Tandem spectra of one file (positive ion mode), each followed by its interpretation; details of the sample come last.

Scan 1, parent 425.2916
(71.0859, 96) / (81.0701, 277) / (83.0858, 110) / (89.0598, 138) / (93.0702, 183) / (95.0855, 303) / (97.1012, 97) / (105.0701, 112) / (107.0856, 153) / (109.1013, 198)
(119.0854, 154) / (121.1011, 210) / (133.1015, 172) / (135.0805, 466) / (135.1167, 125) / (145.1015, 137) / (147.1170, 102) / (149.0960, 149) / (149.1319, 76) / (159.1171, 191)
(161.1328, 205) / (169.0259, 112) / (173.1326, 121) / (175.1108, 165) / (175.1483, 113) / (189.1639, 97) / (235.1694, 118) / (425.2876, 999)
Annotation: By mass alone: 173.1326 C13H17+, 161.1328 C12H17+, 159.1171 C12H15+, 149.1319 C11H17+, 147.1170 C11H15+, 145.1015 C11H13+, 135.1167 C10H15+, 135.0805 C9H11O+, 133.1015 C10H13+, 119.0854 C9H11+, 109.1013 C8H13+, 107.0856 C8H11+, 105.0701 C8H9+, 97.1012 C7H13+, 95.0855 C7H11+, 93.0702 C7H9+, 89.0598 C4H9O2+, 83.0858 C6H11+, 81.0701 C6H9+, 71.0859 C5H11+. Candidate ion formulas, none certain: C25H37N4O2+ (score 0.27, explains 96%); C24H41O6+ (score 0.15, explains 91%). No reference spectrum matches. Retention time: 5.0 min.

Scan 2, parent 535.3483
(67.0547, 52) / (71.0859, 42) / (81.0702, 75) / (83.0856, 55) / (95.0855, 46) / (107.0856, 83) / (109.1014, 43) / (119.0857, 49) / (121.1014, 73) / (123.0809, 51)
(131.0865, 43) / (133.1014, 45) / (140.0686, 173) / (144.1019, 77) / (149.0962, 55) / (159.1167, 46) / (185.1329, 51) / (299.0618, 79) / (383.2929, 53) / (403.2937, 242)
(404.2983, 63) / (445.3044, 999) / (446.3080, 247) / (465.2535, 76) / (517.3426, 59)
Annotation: By mass alone: 123.0809 C8H11O+, 107.0856 C8H11+, 83.0856 C6H11+, 81.0702 C6H9+, 67.0547 C5H7+. No formula scored well. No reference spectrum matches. Retention time: 4.1 min.

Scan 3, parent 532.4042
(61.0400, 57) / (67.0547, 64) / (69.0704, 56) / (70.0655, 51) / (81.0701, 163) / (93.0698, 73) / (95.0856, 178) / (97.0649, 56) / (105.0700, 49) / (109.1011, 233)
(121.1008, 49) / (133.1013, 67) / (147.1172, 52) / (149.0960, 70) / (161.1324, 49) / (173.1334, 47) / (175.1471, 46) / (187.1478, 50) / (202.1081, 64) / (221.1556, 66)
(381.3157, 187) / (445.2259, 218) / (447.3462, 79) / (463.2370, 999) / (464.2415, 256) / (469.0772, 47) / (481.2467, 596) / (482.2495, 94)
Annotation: By mass alone: 147.1172 C11H15+, 133.1013 C10H13+, 109.1011 C8H13+, 97.0649 C6H9O+, 95.0856 C7H11+, 93.0698 C7H9+, 81.0701 C6H9+, 70.0655 C4H8N+, 69.0704 C5H9+, 67.0547 C5H7+. No formula scored well. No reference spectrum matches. Retention time: 4.3 min.

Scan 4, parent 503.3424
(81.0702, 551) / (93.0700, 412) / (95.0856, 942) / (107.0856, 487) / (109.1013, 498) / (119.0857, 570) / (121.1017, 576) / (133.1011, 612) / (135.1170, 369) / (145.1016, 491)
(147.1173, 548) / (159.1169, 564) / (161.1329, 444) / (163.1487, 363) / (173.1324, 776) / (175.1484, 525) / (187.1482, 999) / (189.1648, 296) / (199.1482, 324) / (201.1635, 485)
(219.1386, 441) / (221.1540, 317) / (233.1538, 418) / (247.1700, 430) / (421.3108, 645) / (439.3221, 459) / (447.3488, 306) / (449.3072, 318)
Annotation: By mass alone: 173.1324 C13H17+, 163.1487 C12H19+, 161.1329 C12H17+, 159.1169 C12H15+, 147.1173 C11H15+, 145.1016 C11H13+, 135.1170 C10H15+, 133.1011 C10H13+, 119.0857 C9H11+, 109.1013 C8H13+, 107.0856 C8H11+, 95.0856 C7H11+, 93.0700 C7H9+, 81.0702 C6H9+. No formula scored well. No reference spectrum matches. Retention time: 4.8 min.

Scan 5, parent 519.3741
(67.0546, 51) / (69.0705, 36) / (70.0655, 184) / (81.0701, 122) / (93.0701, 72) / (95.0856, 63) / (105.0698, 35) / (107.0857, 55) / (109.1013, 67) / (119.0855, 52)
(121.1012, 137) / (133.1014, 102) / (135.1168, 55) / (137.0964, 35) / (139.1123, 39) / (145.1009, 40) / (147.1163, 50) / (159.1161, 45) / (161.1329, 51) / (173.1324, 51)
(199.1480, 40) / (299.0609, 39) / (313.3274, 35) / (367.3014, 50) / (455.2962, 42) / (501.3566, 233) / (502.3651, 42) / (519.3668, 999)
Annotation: By mass alone: 173.1324 C13H17+, 161.1329 C12H17+, 159.1161 C12H15+, 147.1163 C11H15+, 145.1009 C11H13+, 139.1123 C9H15O+, 137.0964 C9H13O+, 135.1168 C10H15+, 133.1014 C10H13+, 119.0855 C9H11+, 109.1013 C8H13+, 107.0857 C8H11+, 105.0698 C8H9+, 95.0856 C7H11+, 93.0701 C7H9+, 81.0701 C6H9+, 70.0655 C4H8N+, 69.0705 C5H9+, 67.0546 C5H7+. No formula scored well. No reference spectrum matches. Retention time: 4.5 min.

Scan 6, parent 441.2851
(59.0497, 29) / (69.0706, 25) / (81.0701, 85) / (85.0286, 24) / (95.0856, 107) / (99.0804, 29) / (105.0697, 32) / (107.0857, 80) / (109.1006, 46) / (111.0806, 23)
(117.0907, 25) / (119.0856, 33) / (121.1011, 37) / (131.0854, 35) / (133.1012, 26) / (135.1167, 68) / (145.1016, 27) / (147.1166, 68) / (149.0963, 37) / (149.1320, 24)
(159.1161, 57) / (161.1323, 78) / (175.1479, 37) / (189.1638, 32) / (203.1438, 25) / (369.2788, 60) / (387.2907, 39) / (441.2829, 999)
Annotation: By mass alone: 161.1323 C12H17+, 149.1320 C11H17+, 149.0963 C10H13O+, 147.1166 C11H15+, 145.1016 C11H13+, 135.1167 C10H15+, 133.1012 C10H13+, 131.0854 C10H11+, 119.0856 C9H11+, 111.0806 C7H11O+, 109.1006 C8H13+, 107.0857 C8H11+, 105.0697 C8H9+, 95.0856 C7H11+, 85.0286 C4H5O2+, 81.0701 C6H9+, 69.0706 C5H9+, 59.0497 C3H7O+. No formula scored well. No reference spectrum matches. Retention time: 4.6 min.

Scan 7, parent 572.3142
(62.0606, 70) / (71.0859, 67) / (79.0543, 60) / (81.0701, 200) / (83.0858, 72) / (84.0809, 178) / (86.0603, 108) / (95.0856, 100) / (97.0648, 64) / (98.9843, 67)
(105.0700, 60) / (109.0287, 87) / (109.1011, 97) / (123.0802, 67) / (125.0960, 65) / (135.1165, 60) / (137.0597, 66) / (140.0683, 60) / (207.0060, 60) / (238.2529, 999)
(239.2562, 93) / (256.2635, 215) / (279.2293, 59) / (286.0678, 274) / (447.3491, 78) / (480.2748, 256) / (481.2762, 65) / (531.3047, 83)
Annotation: By mass alone: 135.1165 C10H15+, 109.1011 C8H13+, 109.0287 C6H5O2+, 105.0700 C8H9+, 95.0856 C7H11+, 86.0603 C4H8NO+, 84.0809 C5H10N+, 83.0858 C6H11+, 81.0701 C6H9+, 79.0543 C6H7+, 71.0859 C5H11+, 62.0606 C2H8NO+. No formula scored well. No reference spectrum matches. Retention time: 4.9 min.

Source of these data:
Source: Mus musculus
MS platform: Q Exactive
This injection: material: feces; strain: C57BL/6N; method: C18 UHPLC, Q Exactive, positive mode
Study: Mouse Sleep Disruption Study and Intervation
